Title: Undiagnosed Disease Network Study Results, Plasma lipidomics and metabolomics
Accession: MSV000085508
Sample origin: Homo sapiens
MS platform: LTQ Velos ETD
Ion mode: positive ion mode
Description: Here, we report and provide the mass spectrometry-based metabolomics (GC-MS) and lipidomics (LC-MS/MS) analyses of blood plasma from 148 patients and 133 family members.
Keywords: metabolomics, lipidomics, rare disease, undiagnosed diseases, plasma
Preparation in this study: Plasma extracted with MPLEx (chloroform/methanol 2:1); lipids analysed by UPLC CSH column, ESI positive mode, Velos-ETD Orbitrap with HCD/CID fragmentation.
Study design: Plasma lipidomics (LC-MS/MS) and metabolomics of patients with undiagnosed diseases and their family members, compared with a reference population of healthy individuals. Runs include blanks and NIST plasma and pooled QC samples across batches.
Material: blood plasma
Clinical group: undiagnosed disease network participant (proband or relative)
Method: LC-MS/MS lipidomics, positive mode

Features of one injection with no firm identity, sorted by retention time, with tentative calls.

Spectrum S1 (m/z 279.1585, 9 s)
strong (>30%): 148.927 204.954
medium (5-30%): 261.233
Ion formula probably C16H23O4+. This scan alone may not settle the call. Some main peaks are unassigned, so the spectrum may be mixed.

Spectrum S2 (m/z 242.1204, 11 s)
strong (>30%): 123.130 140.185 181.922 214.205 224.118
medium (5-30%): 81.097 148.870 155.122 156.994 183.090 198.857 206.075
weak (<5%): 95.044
Ion formula probably C12H20NO2S+. This scan alone may not settle the call. Some main peaks are unassigned, so the spectrum may be mixed.

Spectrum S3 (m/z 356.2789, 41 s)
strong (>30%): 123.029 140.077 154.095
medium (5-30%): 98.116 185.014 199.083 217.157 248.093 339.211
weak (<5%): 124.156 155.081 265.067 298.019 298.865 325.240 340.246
Ion formula probably C20H38NO4+. This scan alone may not settle the call. Some main peaks are unassigned, so the spectrum may be mixed.

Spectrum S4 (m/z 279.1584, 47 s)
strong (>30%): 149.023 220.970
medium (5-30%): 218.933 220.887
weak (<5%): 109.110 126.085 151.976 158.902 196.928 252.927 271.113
Likely formula C16H22O4 ([M+H]+, ion C16H23O4+). This scan alone may not settle the call. Confidence 0.86.
Candidates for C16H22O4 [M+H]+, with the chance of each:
- 0.30 Dibutyl phthalate, CCCCOC(=O)c1ccccc1C(=O)OCCCC
- 0.07 Diisobutyl phthalate, CC(C)COC(=O)c1ccccc1C(=O)OCC(C)C
- 0.04 MEHP, CCCCC(CC)COC(=O)c1ccccc1C(=O)O
- 0.04 Octyl hydrogen phthalate, CCCCCCCCOC(=O)c1ccccc1C(=O)O
- 0.55 something else
Peak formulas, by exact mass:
- 149.023 = C8H5O3+ (loss of C8H18O)

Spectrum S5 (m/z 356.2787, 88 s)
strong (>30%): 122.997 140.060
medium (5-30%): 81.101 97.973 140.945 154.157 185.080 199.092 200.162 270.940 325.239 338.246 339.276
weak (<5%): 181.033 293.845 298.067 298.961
Ion formula probably C20H38NO4+. This scan alone may not settle the call. Some main peaks are unassigned, so the spectrum may be mixed.

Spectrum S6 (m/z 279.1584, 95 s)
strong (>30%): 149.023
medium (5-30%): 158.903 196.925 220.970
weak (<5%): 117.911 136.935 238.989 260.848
Likely formula C16H22O4 ([M+H]+, ion C16H23O4+). Confidence 0.94.
Candidates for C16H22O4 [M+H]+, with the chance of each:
- 0.30 Dibutyl phthalate, CCCCOC(=O)c1ccccc1C(=O)OCCCC
- 0.11 Diisobutyl phthalate, CC(C)COC(=O)c1ccccc1C(=O)OCC(C)C
- 0.08 MEHP, CCCCC(CC)COC(=O)c1ccccc1C(=O)O
- 0.05 Octyl hydrogen phthalate, CCCCCCCCOC(=O)c1ccccc1C(=O)O
- 0.46 something else
Peak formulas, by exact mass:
- 149.023 = C8H5O3+ (loss of C8H18O)

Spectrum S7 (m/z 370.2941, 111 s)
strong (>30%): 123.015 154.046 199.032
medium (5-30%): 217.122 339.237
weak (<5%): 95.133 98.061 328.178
Ion formula probably C21H40NO4+. This scan alone may not settle the call. Some main peaks are unassigned, so the spectrum may be mixed.

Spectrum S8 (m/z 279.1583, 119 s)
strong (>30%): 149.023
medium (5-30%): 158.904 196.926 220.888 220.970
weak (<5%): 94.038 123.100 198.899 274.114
Likely formula C16H22O4 ([M+H]+, ion C16H23O4+). Class: Benzene and substituted derivatives. This scan alone may not settle the call. Confidence 0.75.
Candidates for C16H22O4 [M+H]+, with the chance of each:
- 0.22 Dibutyl phthalate, CCCCOC(=O)c1ccccc1C(=O)OCCCC
- 0.06 Diisobutyl phthalate, CC(C)COC(=O)c1ccccc1C(=O)OCC(C)C
- 0.05 Octyl hydrogen phthalate, CCCCCCCCOC(=O)c1ccccc1C(=O)O
- 0.67 something else
Peak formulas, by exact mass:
- 149.023 = C8H5O3+ (loss of C8H18O)

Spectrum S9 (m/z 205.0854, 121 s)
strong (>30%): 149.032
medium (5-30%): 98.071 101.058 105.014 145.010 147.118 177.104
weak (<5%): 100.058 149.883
Ion formula probably C12H13O3+. This scan alone may not settle the call. Some main peaks are unassigned, so the spectrum may be mixed.

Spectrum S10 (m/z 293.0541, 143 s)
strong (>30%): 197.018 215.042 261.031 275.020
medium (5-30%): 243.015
Reads as inorganic or metal-containing ion. This scan alone may not settle the call. Confidence 0.78.

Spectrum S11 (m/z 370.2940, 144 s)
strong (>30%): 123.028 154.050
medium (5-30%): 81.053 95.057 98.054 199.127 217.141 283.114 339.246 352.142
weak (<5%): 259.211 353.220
Ion formula probably C21H40NO4+. This scan alone may not settle the call. Some main peaks are unassigned, so the spectrum may be mixed.

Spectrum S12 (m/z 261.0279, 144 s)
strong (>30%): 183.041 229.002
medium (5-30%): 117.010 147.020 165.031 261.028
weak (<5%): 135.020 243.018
Reads as metal adduct ion. Confidence 0.72.

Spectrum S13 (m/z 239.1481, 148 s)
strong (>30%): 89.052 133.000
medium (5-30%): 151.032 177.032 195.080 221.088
The ion is C10H23O6+. This scan alone may not settle the call. Some main peaks are unassigned, so the spectrum may be mixed.

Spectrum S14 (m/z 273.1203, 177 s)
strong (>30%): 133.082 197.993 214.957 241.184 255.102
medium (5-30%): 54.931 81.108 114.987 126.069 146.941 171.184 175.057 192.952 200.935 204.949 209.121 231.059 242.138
The ion is C13H18N2NaO3+. This ion alone may not settle the call. Some main peaks are unassigned, so the spectrum may be mixed.

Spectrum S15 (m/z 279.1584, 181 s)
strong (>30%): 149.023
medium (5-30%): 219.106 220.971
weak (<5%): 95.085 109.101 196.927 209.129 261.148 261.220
Likely formula C16H22O4 ([M+H]+, ion C16H23O4+). Confidence 0.94.
Candidates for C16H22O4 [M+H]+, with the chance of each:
- 0.30 Dibutyl phthalate, CCCCOC(=O)c1ccccc1C(=O)OCCCC
- 0.11 Diisobutyl phthalate, CC(C)COC(=O)c1ccccc1C(=O)OCC(C)C
- 0.08 MEHP, CCCCC(CC)COC(=O)c1ccccc1C(=O)O
- 0.05 Octyl hydrogen phthalate, CCCCCCCCOC(=O)c1ccccc1C(=O)O
- 0.46 something else
Peak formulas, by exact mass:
- 149.023 = C8H5O3+ (loss of C8H18O)
- 109.101 = C8H13+ (loss of C8H10O4)

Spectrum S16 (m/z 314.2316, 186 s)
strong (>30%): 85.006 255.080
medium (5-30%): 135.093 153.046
Ion formula probably C17H32NO4+. This scan alone may not settle the call. Some main peaks are unassigned, so the spectrum may be mixed.

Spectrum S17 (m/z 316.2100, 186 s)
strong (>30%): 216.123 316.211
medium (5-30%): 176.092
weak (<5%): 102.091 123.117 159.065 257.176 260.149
Tentatively COC(=O)CCC(=O)OCCN1C(C)(C)CC(O)CC1(C)C (C16H29NO5, [M+H]+). Confidence 0.64.
Candidates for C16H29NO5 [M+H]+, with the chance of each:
- 0.64 COC(=O)CCC(=O)OCCN1C(C)(C)CC(O)CC1(C)C
- 0.06 C=C(CC(=O)OC)OOCCN1C(C)(C)CC(O)CC1(C)C
- 0.03 COC(=O)CCC(=O)OCCN1C(C)(C)CCC(O)C1(C)C
- 0.27 something else
Peak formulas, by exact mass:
- 316.211 = C16H30NO5+ (precursor)
- 216.123 = C10H18NO4+ (loss of C6H12O)
- 176.092 = C7H14NO4+ (loss of C9H16O)
- 159.065 = C7H11O4+ (loss of C9H19NO)
- 123.117 = C9H15+ (loss of C7H15NO5)
- 102.091 = C5H12NO+

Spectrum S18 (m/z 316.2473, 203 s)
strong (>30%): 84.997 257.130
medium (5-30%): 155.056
Ion formula probably C17H34NO4+. This scan alone may not settle the call. Some main peaks are unassigned, so the spectrum may be mixed.

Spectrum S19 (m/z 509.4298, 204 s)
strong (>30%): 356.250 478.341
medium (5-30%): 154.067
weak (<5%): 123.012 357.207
Ion formula probably C30H57N2O4+. This scan alone may not settle the call. Some main peaks are unassigned, so the spectrum may be mixed.

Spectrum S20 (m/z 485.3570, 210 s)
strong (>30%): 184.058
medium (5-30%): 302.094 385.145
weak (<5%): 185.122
The ion is C26H49N2O6+. This scan alone may not settle the call. Some main peaks are unassigned, so the spectrum may be mixed.

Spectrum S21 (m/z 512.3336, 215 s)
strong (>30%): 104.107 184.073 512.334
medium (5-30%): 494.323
A weak lead: LPC 16:0;O, C24H50NO8P, [M+H]+. Confidence 0.99.
Peak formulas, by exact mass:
- 512.334 = C24H51NO8P+ (precursor)
- 494.323 = C24H49NO7P+ (loss of H2O)
- 184.073 = C5H15NO4P+
- 104.107 = C5H14NO+

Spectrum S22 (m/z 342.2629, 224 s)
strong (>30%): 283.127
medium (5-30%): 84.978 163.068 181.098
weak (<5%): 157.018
Ion formula probably C19H36NO4+. This scan alone may not settle the call. Some main peaks are unassigned, so the spectrum may be mixed.

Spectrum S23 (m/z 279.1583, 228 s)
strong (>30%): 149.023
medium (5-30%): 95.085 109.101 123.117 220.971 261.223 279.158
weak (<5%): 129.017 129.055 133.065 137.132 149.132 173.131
Likely formula C16H22O4 ([M+H]+, ion C16H23O4+). Confidence 0.95.
Candidates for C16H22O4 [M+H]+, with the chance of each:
- 0.30 Dibutyl phthalate, CCCCOC(=O)c1ccccc1C(=O)OCCCC
- 0.07 Diisobutyl phthalate, CC(C)COC(=O)c1ccccc1C(=O)OCC(C)C
- 0.05 MEHP, CCCCC(CC)COC(=O)c1ccccc1C(=O)O
- 0.58 something else
Peak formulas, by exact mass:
- 279.158 = C16H23O4+ (precursor)
- 149.023 = C8H5O3+ (loss of C8H18O)
- 137.132 = C10H17+ (loss of C6H6O4)
- 129.055 = C6H9O3+ (loss of C10H14O)
- 123.117 = C9H15+ (loss of C7H8O4)
- 109.101 = C8H13+ (loss of C8H10O4)
- 95.085 = C7H11+ (loss of C9H12O4)

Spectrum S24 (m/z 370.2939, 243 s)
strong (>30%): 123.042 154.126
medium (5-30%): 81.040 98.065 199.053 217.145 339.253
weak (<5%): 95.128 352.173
Ion formula probably C21H40NO4+. Some main peaks are unassigned, so the spectrum may be mixed.

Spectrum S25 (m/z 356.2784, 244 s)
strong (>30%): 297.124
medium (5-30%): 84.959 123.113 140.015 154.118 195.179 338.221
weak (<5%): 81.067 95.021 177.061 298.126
Ion formula probably C20H38NO4+. This scan alone may not settle the call. Some main peaks are unassigned, so the spectrum may be mixed.
